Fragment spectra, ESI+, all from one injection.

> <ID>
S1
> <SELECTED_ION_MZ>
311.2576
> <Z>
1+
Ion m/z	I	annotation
279.2310	100	C18H31O2+
153.1268	80	C10H17O+
261.2203	55	C18H29O+
135.1163	48	C10H15+
95.0850	40	C7H11+
109.1006	37	C8H13+
81.0694	29	C6H9+
121.1006	27	C9H13+
233.2256	26	C17H29+
123.1164	26	C9H15+
125.0956	24	C8H13O+
243.2099	23	C18H27+
251.2360	22	C17H31O+
107.0850	19	C8H11+
137.1320	18	C10H17+
97.1006	17	C7H13+
83.0850	16	C6H11+
69.0695	16	C5H9+
141.1268	16	C9H17O+
149.1319	15	C11H17+
93.0694	12	C7H9+
151.1477	11	C11H19+
163.1473	11	C12H19+
67.0538	11	C5H7+
153.0903	10	C9H13O2+
173.1317	10
181.1582	10	C12H21O+
135.0798	10	C9H11O+
161.1317	9	C12H17+
147.1163	9	C11H15+
71.0851	9	C5H11+
131.0849	8	C10H11+
183.1369	8	C11H19O2+
173.1163	8	C9H17O3+
181.1217	8	C11H17O2+
203.1267	8
END
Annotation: Tentatively the lipid FA 18:2;O methyl ester (C19H34O3, [M+H]+). tR 10.5 min.

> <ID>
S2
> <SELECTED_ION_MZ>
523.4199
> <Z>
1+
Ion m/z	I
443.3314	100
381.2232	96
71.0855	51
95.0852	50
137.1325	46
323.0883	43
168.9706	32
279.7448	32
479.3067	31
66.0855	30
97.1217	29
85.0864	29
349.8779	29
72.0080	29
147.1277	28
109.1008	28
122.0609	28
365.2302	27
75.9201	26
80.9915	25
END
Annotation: Tentative composition C28H59O8+. A better scan would help confirm this. tR 10.5 min.

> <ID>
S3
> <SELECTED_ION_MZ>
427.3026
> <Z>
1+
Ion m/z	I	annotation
427.3011	100	C22H44NaO6+ (precursor)
231.0619	3
133.0855	3
89.0592	3
124.9993	2
71.0851	1	C5H11+
395.2961	1
169.0254	1
85.1007	1	C6H13+
109.1005	1	C8H13+
409.3104	1
95.0848	1	C7H11+
187.0362	1
90.0543	1
123.1164	1	C9H15+
57.0695	1	C4H9+
409.2653	1
83.0848	1	C6H11+
97.1004	1	C7H13+
121.1006	1	C9H13+
81.0697	1	C6H9+
98.9840	1
END
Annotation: Tentative composition C22H44NaO6+. A better scan would help confirm this. tR 10.5 min.

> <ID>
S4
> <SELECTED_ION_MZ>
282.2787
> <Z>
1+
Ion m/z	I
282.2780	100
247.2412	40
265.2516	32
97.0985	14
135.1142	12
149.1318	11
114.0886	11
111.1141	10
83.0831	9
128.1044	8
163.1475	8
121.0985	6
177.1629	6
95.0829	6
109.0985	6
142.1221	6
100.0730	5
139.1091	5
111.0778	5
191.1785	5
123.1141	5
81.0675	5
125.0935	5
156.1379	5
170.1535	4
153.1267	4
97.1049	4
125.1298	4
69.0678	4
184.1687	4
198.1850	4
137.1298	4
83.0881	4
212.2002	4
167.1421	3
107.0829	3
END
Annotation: Ion formula C18H36NO+; adduct and structure open. A better scan would help confirm this. tR 10.6 min.

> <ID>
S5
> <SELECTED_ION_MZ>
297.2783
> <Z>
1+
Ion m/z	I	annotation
247.2411	100	C18H31+
265.2516	60	C18H33O+
149.1319	41	C11H17+
135.1163	39	C10H15+
97.0989	34
163.1474	28	C12H19+
121.1005	24	C9H13+
95.0833	23
83.0834	22
111.1145	22
177.1631	20
109.0988	20
191.1787	17
139.1111	16	C9H15O+
123.1145	16
81.0678	15
125.0954	14	C8H13O+
153.1268	13	C10H17O+
69.0681	13
248.2444	11
137.1319	11	C10H17+
111.0781	11
107.0832	11
71.0837	10
167.1421	10	C11H19O+
97.0626	9
85.0990	9
125.1317	8	C9H17+
129.0902	8	C7H13O2+
181.1583	7	C12H21O+
165.1632	7	C12H21+
151.1475	6	C11H19+
266.2560	6
97.1052	6
209.1887	6	C14H25O+
83.0884	6
END
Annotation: Tentatively the lipid FA 18:1 methyl ester (C19H36O2, [M+H]+). tR 10.6 min.

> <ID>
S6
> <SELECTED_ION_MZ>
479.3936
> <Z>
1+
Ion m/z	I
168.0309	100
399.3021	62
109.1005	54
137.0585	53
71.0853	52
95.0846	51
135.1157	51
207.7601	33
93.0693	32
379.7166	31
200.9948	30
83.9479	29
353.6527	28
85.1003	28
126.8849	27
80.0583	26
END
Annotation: Ion formula C26H55O7+; adduct and structure open. A better scan would help confirm this. tR 10.6 min.

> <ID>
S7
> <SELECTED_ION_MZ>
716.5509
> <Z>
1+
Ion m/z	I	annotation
89.0591	100	C4H9O2+
133.0853	79	C6H13O3+
177.1111	25	C8H17O4+
575.5009	18
71.0850	18	C5H11+
85.1006	18	C6H13+
716.5457	15	C36H78NO12+ (precursor)
87.0431	11	C4H7O2+
117.0902	10	C6H13O2+
107.0702	8	C4H11O3+
121.1011	8	C9H13+
83.0854	8	C6H11+
184.0740	8	C12H10NO+
57.0700	7	C4H9+
97.1010	7	C7H13+
95.0853	7	C7H11+
532.2520	7
131.0702	6	C6H11O3+
237.2220	6
135.1167	5	C10H15+
69.0699	5	C5H9+
109.1010	5	C8H13+
73.0648	5	C4H9O+
123.1166	5	C9H15+
81.0699	5	C6H9+
265.2520	4	C18H33O+
111.1170	4	C8H15+
673.7111	4
237.1144	4
248.0119	4
151.0972	3
142.9752	3
269.9743	3
217.1907	3
69.0101	3
234.1078	3
END
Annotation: Tentatively CCCCCCCCCCCCCCOCCOCCOCCOCCOCCOCCOCCOCCOCCOCCOCCO or a related isomer (C36H74O12, [M+NH4]+). Class: Organooxygen compounds. tR 10.6 min.
Ranked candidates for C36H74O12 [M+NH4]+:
CCCCCCCCCCCCCCOCCOCCOCCOCCOCCOCCOCCOCCOCCOCCOCCO, p=38%
CCCCCCCCCCCCOCC(CC)OCCOCCOCCOCCOCCOCCOCCOCCOCCOCCO, p=7%
CCCCCCCCCCCCOCCCCOCCOCCOCCOCCOCCOCCOCCOCCOCCOCCO, p=4%
other, p=51%

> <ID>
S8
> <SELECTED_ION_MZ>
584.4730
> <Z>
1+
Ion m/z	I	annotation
133.0853	100	C6H13O3+
89.0591	80	C4H9O2+
177.1115	23	C8H17O4+
107.0697	8	C4H11O3+
566.5406	7
71.0849	7	C5H11+
85.1004	7	C6H13+
298.3067	7
371.2227	6
87.0431	6	C4H7O2+
97.1001	5	C7H13+
123.1156	4	C9H15+
130.0854	4
57.0696	4	C4H9+
280.2979	4
548.5345	4
83.0848	4
327.2003	4
95.0847	4
268.2613	4
449.8144	3
109.1001	3
537.2802	3
119.0841	2
175.0951	2
131.0691	2
117.0900	2
210.8824	2
59.0760	2
135.1157	2
145.0998	2
201.1259	2
360.2194	2
539.5867	2
187.1446	2
471.4338	2
END
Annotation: Tentatively CCCCCCCCCCCCCCOCCOCCOCCOCCOCCOCCOCCOCCO or a related isomer (C30H62O9, [M+NH4]+). Class: Organooxygen compounds. tR 10.7 min.
Ranked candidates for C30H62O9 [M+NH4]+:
CCCCCCCCCCCCCCOCCOCCOCCOCCOCCOCCOCCOCCO, p=56%
other, p=44%

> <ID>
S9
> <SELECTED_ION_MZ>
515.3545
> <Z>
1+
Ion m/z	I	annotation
515.3522	100	C26H52NaO8+ (precursor)
124.9992	3
169.0253	2
89.0592	1	C4H9O2+
133.0854	1	C6H13O3+
71.0850	1	C5H11+
85.1003	1	C6H13+
213.0510	1
109.1005	1	C8H13+
END
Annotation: Tentative composition C26H52NaO8+. tR 10.7 min.

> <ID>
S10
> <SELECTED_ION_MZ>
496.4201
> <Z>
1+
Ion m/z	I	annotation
133.0853	100
89.0591	89
283.1739	32	C12H27O7+
177.1113	26
437.2816	22
85.1009	11	C6H13+
107.0699	10	C4H11O3+
71.0855	10	C5H11+
239.1485	10	C10H23O6+
478.3360	9
109.1009	9	C8H13+
464.2742	9
86.0961	8
324.2523	7
97.1011	7	C7H13+
123.1169	7	C9H15+
95.0851	7	C7H11+
121.1009	6	C9H13+
195.1226	6	C8H19O5+
107.0852	6	C8H11+
152.0246	5
479.9945	4
277.1599	4
284.0972	4
366.0043	4
135.1170	4
157.1227	4
488.4019	4
136.1032	3
72.9732	3
178.1532	3
193.0774	3
69.9281	3
END
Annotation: Tentative composition C26H58NO7+. tR 10.7 min.
Ranked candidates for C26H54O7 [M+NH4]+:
3,6,9,12,15,18-Hexaoxadotriacontan-1-ol, CCCCCCCCCCCCCCOCCOCCOCCOCCOCCOCCO, p=14%
CCCCCCCCCCCCC(C)OCCOCCOCCOCCOCCOCCO (in silico), p=12%
other, p=74%

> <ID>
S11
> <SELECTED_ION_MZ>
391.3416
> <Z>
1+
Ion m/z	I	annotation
89.0592	100
133.0854	55
71.0851	24	C5H11+
195.1222	23	C8H19O5+
85.1007	21	C6H13+
83.0850	15	C6H11+
107.0698	12	C4H11O3+
109.1007	11	C8H13+
151.0960	11	C6H15O4+
95.0850	10	C7H11+
57.0695	9	C4H9+
373.3114	9
359.2549	9
123.1164	9	C9H15+
69.0694	8	C5H9+
177.1118	8
97.1006	8	C7H13+
135.1160	7	C10H15+
265.1583	7
81.0694	7	C6H9+
373.2433	6
209.1320	6
341.2470	6
99.0796	6	C6H11O+
147.1159	5	C11H15+
137.1324	5	C10H17+
107.0849	5	C8H11+
359.2928	5
163.1469	5	C12H19+
149.1310	5	C11H17+
331.2671	5
121.1009	5	C9H13+
293.2256	5
111.1160	4	C8H15+
177.1631	4	C13H21+
211.1472	4
END
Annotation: Tentatively 2-[2-[2-(2-tetradecoxyethoxy)ethoxy]ethoxy]ethanol, CCCCCCCCCCCCCCOCCOCCOCCOCCO or a related isomer (C22H46O5, [M+H]+). Class: Organooxygen compounds. tR 10.7 min.
Ranked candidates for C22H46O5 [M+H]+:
2-[2-[2-(2-tetradecoxyethoxy)ethoxy]ethoxy]ethanol, CCCCCCCCCCCCCCOCCOCCOCCOCCO, p=60%
other, p=40%

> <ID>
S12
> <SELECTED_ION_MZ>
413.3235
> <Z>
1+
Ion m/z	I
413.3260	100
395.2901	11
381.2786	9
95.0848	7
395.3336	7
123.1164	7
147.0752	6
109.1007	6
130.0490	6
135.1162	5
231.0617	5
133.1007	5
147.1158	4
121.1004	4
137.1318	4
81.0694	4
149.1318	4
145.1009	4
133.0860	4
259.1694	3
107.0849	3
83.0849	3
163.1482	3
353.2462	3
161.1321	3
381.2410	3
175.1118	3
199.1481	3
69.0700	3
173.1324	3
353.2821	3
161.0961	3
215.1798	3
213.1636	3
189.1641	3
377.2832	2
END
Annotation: Fragments with one fitting formula: 161.1321 C12H17+, 149.1318 C11H17+, 147.1158 C11H15+, 145.1009 C11H13+, 137.1318 C10H17+, 135.1162 C10H15+, 133.1007 C10H13+, 130.0490 C5H8NO3+, 123.1164 C9H15+, 121.1004 C9H13+, 109.1007 C8H13+, 107.0849 C8H11+, 95.0848 C7H11+, 83.0849 C6H11+, 81.0694 C6H9+, 69.0700 C5H9+. tR 10.7 min.

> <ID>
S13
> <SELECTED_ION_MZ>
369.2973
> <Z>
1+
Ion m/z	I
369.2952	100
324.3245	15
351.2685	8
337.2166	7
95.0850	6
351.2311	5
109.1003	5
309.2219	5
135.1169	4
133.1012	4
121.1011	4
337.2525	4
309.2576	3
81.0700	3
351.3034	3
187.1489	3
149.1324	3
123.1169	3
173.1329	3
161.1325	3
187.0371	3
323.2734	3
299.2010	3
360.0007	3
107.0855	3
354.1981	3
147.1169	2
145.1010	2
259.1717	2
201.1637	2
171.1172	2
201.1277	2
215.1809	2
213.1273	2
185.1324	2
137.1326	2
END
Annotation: Ion formula C20H42NaO4+; adduct and structure open. Another ion of the same compound would help confirm this. tR 10.7 min.

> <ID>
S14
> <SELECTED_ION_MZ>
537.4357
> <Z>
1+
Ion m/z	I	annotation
225.1090	100
335.2538	88
518.2534	39
519.2555	33
187.0352	30
81.0694	28	C6H9+
95.0850	24	C7H11+
109.1007	24	C8H13+
71.0851	22	C5H11+
133.1006	22	C10H13+
135.1160	21	C10H15+
83.0852	19	C6H11+
121.1008	18	C9H13+
97.1006	17	C7H13+
397.1534	17
467.2287	17
105.0692	16	C8H9+
463.3524	16
173.1318	16	C13H17+
145.1002	15	C11H13+
445.3407	15
141.0905	15	C8H13O2+
149.1322	14	C11H17+
527.9973	14
93.0696	14	C7H9+
185.1328	13
79.0539	13	C6H7+
123.1166	13	C9H15+
505.2599	13
139.1112	13	C9H15O+
171.1163	13	C13H15+
107.0848	13	C8H11+
215.1419	12	C15H19O+
505.3342	12
137.1320	12	C10H17+
457.3460	12
END
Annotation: Ion C29H61O8+, likely [M+H]+ of C29H60O8; structure open. Class: Organooxygen compounds. A better scan would help confirm this. tR 10.8 min.
Ranked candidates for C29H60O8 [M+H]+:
CCCCCCCCOCC(C)OCC(C)OCC(C)OCC(C)OCC(C)OCC(C)OCC(C)O (in silico), p=10%
other, p=90%

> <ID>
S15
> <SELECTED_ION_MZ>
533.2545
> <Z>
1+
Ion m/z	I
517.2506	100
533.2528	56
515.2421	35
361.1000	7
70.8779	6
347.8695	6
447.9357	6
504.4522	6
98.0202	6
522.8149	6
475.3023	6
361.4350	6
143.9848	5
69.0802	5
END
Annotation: Tentative composition C33H33N4O3+. A better scan would help confirm this. tR 10.8 min.

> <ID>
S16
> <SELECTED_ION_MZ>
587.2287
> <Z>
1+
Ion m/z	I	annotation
587.2267	100	C35H31N4O5+ (precursor)
543.2363	20	C34H31N4O3+
527.2053	14	C33H27N4O3+
511.2103	13	C33H27N4O2+
483.2162	7	C32H27N4O+
544.2385	4
528.2077	4
484.2224	3
482.2083	3	C34H28NO2+
512.2159	3
500.2200	2	C34H30NO3+
496.1884	1	C34H26NO3+
499.2121	1
455.2230	1
541.2194	1	C34H29N4O3+
481.1962	1
95.0853	1	C7H11+
97.1009	1
501.2237	1
559.2244	1
109.1008	1
121.1007	1
235.2281	1
107.8578	1
513.1865	1
81.0697	1
END
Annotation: Tentative composition C35H31N4O5+. A better scan would help confirm this. tR 10.8 min.
Ranked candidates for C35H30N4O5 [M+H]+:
C=CC1=C(C)c2cc3[nH]c(c(C=CC(=O)O)c3C)c3c4nc(cc5[nH]c(cc1n2)c(C)c5C=C)C(C)=C4C(=O)C3C(=O)OC, p=27%
other, p=73%

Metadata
Source given for the study: environmental samples
Mass spectrometer: LTQ Orbitrap Elite
Material: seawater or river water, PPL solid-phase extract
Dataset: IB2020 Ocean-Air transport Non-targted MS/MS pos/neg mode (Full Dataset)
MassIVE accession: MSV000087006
